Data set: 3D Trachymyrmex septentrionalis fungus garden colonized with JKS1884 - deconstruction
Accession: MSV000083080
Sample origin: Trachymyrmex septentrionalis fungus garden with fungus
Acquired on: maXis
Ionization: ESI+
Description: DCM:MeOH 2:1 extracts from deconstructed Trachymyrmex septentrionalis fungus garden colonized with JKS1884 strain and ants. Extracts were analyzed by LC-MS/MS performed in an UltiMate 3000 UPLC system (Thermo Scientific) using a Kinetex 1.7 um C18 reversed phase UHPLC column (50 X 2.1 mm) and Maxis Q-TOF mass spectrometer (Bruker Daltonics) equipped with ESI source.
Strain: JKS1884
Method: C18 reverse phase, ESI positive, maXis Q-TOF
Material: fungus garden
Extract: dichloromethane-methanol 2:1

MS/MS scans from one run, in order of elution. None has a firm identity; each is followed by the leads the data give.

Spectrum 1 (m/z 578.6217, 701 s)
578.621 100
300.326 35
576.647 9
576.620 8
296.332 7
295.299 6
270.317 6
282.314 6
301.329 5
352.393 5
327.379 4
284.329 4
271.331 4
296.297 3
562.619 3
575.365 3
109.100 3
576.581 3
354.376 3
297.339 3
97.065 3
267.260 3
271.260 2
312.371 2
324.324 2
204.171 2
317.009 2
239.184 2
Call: Best ion formula, uncertain: C39H80NO+. A better scan would help confirm this. Confidence 0.82.
Peak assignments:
  578.621: C39H80NO+ precursor
  352.393: C24H50N+
  324.324: C21H42NO+
  300.326: C19H42NO+
  296.332: C20H42N+
  295.299: C20H39O+
  282.314: C19H40N+
  270.317: C18H40N+
  109.100: C8H13+
  97.065: C6H9O+

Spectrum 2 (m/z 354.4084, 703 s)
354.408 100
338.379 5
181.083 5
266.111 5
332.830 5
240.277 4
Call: Composition C24H52N+; not identified further.

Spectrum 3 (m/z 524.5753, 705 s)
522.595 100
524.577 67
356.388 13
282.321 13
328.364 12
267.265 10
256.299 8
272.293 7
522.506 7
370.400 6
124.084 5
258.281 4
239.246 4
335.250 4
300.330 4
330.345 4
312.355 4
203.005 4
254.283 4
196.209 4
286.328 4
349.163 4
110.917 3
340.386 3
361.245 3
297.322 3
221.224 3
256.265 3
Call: Best ion formula, uncertain: C35H74NO+.

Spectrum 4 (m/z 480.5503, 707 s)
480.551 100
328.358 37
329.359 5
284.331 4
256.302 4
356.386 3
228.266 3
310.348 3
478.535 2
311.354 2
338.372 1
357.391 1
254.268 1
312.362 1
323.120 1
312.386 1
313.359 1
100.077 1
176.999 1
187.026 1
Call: Best ion formula, uncertain: C33H70N+. A better scan would help confirm this.

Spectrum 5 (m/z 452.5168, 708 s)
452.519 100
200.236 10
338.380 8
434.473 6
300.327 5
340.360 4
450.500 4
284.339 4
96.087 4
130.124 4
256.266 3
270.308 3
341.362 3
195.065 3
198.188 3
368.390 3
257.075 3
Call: Best ion formula, uncertain: C31H66N+. A better scan would help confirm this.

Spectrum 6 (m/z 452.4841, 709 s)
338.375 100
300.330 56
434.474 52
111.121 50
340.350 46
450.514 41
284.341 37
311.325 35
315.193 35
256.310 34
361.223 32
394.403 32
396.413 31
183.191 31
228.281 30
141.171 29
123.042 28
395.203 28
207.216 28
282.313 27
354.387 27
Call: Best ion formula, uncertain: C30H62NO+. A better scan would help confirm this.

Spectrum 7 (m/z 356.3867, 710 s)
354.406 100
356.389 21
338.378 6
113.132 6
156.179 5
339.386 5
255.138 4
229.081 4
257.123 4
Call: Best ion formula, uncertain: C23H50NO+. A better scan would help confirm this. Some main peaks are unassigned, so the spectrum may be mixed.

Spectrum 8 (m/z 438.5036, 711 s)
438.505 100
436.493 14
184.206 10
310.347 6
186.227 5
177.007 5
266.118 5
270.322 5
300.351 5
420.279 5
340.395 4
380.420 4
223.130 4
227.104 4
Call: Best ion formula, uncertain: C30H64N+. A better scan would help confirm this.
